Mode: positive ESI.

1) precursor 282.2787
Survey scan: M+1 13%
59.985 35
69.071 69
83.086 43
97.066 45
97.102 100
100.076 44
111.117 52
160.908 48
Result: Tentative composition C18H36NO+. (p = 0.82). Retention 12.9 min. Collision energy 35.
Peak formulas, by exact mass: 69.071 C5H9+; 83.086 C6H11+; 97.066 C6H9O+; 97.102 C7H13+; 100.076 C5H10NO+; 111.117 C8H15+

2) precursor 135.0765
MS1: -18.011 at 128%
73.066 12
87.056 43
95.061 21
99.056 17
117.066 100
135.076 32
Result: C4H11N2O3+; most likely C4H10N2O3 as [M+H]+. No structure assigned. (p = 0.71). Retention 13.0 min. Collision energy 35.
Peak formulas, by exact mass: 87.056 C3H7N2O+; 99.056 C4H7N2O+; 117.066 C4H9N2O2+; 135.076 C4H11N2O3+ (precursor)

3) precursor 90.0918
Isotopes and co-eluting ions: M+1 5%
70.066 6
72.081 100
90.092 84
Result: Tentatively Dimethylethanolamine, CN(C)CCO or a related isomer (C4H11NO, [M+H]+). Class: Organonitrogen compounds. (p = 0.52). Retention 13.8 min. Collision energy 35.
Peak formulas, by exact mass: 72.081 C4H10N+; 90.092 C4H12NO+ (precursor)
Candidates for C4H11NO [M+H]+, with the chance of each: 45% Dimethylethanolamine, CN(C)CCO; 55% none of these

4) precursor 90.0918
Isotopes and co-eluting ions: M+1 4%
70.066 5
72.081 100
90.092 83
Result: Tentatively Dimethylethanolamine, CN(C)CCO or a related isomer (C4H11NO, [M+H]+). Class: Organonitrogen compounds. (p = 0.52). Retention 12.5 min. Collision energy 35.
Peak formulas, by exact mass: 72.081 C4H10N+; 90.092 C4H12NO+ (precursor)
Candidates for C4H11NO [M+H]+, with the chance of each: 23% Dimethylethanolamine, CN(C)CCO; 77% none of these

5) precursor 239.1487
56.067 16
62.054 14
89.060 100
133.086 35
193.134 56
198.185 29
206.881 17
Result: Likely pentaethylene glycol, OCCOCCOCCOCCOCCO (C10H22O6, [M+H]+). (p = 0.71) The spectrum may be mixed. Retention 12.4 min. Collision energy 35.
Peak formulas, by exact mass: 89.060 C4H9O2+ (*CCOCCO); 133.086 C6H13O3+ (*CCOCCOCCO)
Candidates for C10H22O6 [M+H]+, with the chance of each: 71% pentaethylene glycol, OCCOCCOCCOCCOCCO; 29% none of these

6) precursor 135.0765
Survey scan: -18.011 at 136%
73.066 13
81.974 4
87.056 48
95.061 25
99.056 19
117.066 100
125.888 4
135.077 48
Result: C4H11N2O3+; most likely C4H10N2O3 as [M+H]+. No structure assigned. (p = 0.71). Retention 12.2 min. Collision energy 35.
Peak formulas, by exact mass: 87.056 C3H7N2O+; 99.056 C4H7N2O+; 117.066 C4H9N2O2+; 135.077 C4H11N2O3+ (precursor)

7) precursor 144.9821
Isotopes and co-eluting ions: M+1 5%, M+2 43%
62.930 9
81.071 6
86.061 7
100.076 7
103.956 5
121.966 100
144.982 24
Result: Reads as inorganic or metal-containing ion. (p = 0.80). Retention 13.1 min. Collision energy 35.

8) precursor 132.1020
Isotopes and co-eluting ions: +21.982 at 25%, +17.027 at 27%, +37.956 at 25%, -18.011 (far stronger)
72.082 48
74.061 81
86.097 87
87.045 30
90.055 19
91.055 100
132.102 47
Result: Ion formula C6H14NO2+; adduct and structure open. (p = 1.00). Retention 12.9 min. Collision energy 35.
Peak formulas, by exact mass: 72.082 C4H10N+; 74.061 C3H8NO+; 86.097 C5H12N+; 87.045 C4H7O2+; 90.055 C3H8NO2+; 132.102 C6H14NO2+ (precursor)
Candidates for C6H13NO2 [M+H]+, with the chance of each: 26% Isoleucine, CCC(C)C(N)C(=O)O; 74% none of these

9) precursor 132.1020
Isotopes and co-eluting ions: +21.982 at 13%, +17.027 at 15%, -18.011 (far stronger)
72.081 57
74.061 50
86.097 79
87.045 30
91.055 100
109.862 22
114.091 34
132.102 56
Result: Ion formula C6H14NO2+; adduct and structure open. (p = 0.96). Retention 11.8 min. Collision energy 35.
Peak formulas, by exact mass: 72.081 C4H10N+; 74.061 C3H8NO+; 86.097 C5H12N+; 87.045 C4H7O2+; 114.091 C6H12NO+; 132.102 C6H14NO2+ (precursor)

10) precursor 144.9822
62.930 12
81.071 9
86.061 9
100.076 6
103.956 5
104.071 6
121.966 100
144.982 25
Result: Reads as inorganic or metal-containing ion. (p = 0.80). Retention 12.6 min. Collision energy 35.

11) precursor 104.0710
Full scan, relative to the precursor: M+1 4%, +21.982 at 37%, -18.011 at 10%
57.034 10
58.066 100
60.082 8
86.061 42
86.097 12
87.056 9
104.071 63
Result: Tentatively 3-aminoisobutanoic acid, CC(CN)C(=O)O or a related isomer (C4H9NO2, [M+H]+). (p = 0.57). Retention 12.4 min. Collision energy 35.
Peak formulas, by exact mass: 57.034 C3H5O+; 58.066 C3H8N+; 60.082 C3H10N+; 86.061 C4H8NO+; 104.071 C4H10NO2+ (precursor)
Candidates for C4H9NO2 [M+H]+, with the chance of each: 35% 3-aminoisobutanoic acid, CC(CN)C(=O)O; 65% none of these

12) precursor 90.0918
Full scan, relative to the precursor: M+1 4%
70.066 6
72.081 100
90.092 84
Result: Tentatively Dimethylethanolamine, CN(C)CCO or a related isomer (C4H11NO, [M+H]+). Class: Organonitrogen compounds. (p = 0.52). Retention 13.2 min. Collision energy 35.
Peak formulas, by exact mass: 72.081 C4H10N+; 90.092 C4H12NO+ (precursor)
Candidates for C4H11NO [M+H]+, with the chance of each: 23% Dimethylethanolamine, CN(C)CCO; 77% none of these

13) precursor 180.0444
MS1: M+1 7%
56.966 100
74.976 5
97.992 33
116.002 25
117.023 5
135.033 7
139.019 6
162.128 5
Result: Reads as calcium adduct ion (CaC6H10N3O+). (p = 0.90). Retention 12.2 min. Collision energy 35.

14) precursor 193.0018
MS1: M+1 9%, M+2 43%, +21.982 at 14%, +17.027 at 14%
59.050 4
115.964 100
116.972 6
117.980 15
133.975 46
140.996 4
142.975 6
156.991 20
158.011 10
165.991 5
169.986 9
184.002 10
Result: Reads as inorganic or metal-containing ion. (p = 0.80). Retention 12.9 min. Collision energy 35.

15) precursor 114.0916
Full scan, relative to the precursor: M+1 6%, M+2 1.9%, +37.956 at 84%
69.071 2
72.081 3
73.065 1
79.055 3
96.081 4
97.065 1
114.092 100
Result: Likely Caprolactam, OC1=NCCCCC1 (C6H11NO, [M+H]+). (p = 0.71). Retention 12.0 min. Collision energy 35.
Peak formulas, by exact mass: 69.071 C5H9+; 72.081 C4H10N+; 73.065 C4H9O+; 79.055 C6H7+; 96.081 C6H10N+; 97.065 C6H9O+; 114.092 C6H12NO+ (precursor)
Candidates for C6H11NO [M+H]+, with the chance of each: 71% Caprolactam, OC1=NCCCCC1; 29% none of these

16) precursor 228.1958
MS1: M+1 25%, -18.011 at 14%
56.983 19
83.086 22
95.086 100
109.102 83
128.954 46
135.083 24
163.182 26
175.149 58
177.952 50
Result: Tentative composition C13H26NO2+. (p = 0.71). Retention 11.7 min. Collision energy 35.
Peak formulas, by exact mass: 83.086 C6H11+; 95.086 C7H11+; 109.102 C8H13+; 175.149 C13H19+

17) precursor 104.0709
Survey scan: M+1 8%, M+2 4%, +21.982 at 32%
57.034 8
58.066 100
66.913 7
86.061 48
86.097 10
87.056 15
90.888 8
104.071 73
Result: Tentatively 3-aminoisobutanoic acid, CC(CN)C(=O)O or a related isomer (C4H9NO2, [M+H]+). (p = 0.57). Retention 12.8 min. Collision energy 35.
Peak formulas, by exact mass: 57.034 C3H5O+; 58.066 C3H8N+; 86.061 C4H8NO+; 104.071 C4H10NO2+ (precursor)
Candidates for C4H9NO2 [M+H]+, with the chance of each: 34% 3-aminoisobutanoic acid, CC(CN)C(=O)O; 66% none of these

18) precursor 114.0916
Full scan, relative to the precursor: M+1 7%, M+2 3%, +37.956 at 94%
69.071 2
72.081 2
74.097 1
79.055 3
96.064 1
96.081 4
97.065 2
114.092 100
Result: Likely Caprolactam, OC1=NCCCCC1 (C6H11NO, [M+H]+). (p = 0.70). Retention 13.1 min. Collision energy 35.
Peak formulas, by exact mass: 69.071 C5H9+; 72.081 C4H10N+; 79.055 C6H7+; 96.081 C6H10N+; 97.065 C6H9O+; 114.092 C6H12NO+ (precursor)
Candidates for C6H11NO [M+H]+, with the chance of each: 70% Caprolactam, OC1=NCCCCC1; 30% none of these

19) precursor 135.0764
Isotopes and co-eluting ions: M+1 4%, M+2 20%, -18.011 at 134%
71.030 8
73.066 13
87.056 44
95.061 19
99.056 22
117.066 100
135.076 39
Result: C4H11N2O3+; most likely C4H10N2O3 as [M+H]+. No structure assigned. (p = 0.71). Retention 13.8 min. Collision energy 35.
Peak formulas, by exact mass: 87.056 C3H7N2O+; 99.056 C4H7N2O+; 117.066 C4H9N2O2+; 135.076 C4H11N2O3+ (precursor)

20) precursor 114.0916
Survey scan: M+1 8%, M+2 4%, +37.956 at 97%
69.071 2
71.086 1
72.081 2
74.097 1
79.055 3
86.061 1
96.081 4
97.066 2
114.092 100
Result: [M+H]+ of C6H11NO; best candidate, uncertain: Caprolactam, OC1=NCCCCC1. (p = 0.70). Retention 12.3 min. Collision energy 35.
Peak formulas, by exact mass: 69.071 C5H9+; 71.086 C5H11+; 72.081 C4H10N+; 79.055 C6H7+; 86.061 C4H8NO+; 96.081 C6H10N+; 97.066 C6H9O+; 114.092 C6H12NO+ (precursor)
Candidates for C6H11NO [M+H]+, with the chance of each: 70% Caprolactam, OC1=NCCCCC1; 30% none of these

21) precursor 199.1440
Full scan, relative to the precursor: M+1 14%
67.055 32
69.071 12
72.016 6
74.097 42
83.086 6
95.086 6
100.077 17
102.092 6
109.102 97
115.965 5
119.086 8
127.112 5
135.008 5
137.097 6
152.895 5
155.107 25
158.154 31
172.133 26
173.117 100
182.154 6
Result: Ion formula C10H19N2O2+; adduct and structure open. (p = 0.96). Retention 12.9 min. Collision energy 35.
Peak formulas, by exact mass: 67.055 C5H7+; 69.071 C5H9+; 74.097 C4H12N+; 83.086 C6H11+; 95.086 C7H11+; 100.077 C5H10NO+; 102.092 C5H12NO+; 109.102 C8H13+; 119.086 C9H11+; 127.112 C8H15O+; 137.097 C9H13O+; 155.107 C9H15O2+; 172.133 C9H18NO2+

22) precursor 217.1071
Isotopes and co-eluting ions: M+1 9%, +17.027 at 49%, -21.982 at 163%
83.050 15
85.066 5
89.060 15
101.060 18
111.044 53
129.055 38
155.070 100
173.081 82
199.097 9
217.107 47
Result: [M+H]+ of C10H16O5; best candidate, uncertain: Lactone G (AA-DEG), O=C1CCCCC(=O)OCCOCCO1. (p = 0.62). Retention 12.1 min. Collision energy 35.
Peak formulas, by exact mass: 83.050 C5H7O+; 85.066 C5H9O+; 89.060 C4H9O2+; 101.060 C5H9O2+; 111.044 C6H7O2+; 129.055 C6H9O3+; 155.070 C8H11O3+; 173.081 C8H13O4+; 199.097 C10H15O4+; 217.107 C10H17O5+ (precursor)
Candidates for C10H16O5 [M+H]+, with the chance of each: 62% Lactone G (AA-DEG), O=C1CCCCC(=O)OCCOCCO1; 38% none of these

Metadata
Run details: blank injection
